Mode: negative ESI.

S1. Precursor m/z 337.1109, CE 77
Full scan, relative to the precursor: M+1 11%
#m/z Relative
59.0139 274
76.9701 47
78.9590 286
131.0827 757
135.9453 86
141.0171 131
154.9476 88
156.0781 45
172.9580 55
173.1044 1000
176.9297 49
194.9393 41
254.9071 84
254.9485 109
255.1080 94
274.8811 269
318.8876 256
Fragments with one fitting formula: 131.0827 C5H11N2O2-, 59.0139 C2H3O2-. It comes off at 8.7 min.

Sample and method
Species: Mus musculus
Instrument: Thermo orbitrap exploris 240
Study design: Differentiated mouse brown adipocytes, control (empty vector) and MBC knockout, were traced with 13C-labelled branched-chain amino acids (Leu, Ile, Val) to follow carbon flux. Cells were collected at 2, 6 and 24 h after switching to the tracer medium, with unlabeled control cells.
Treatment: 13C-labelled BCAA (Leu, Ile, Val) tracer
Genotype: MBC knockout
Time: 24 h
Material: differentiated brown adipocytes
Run details: Cell
Project: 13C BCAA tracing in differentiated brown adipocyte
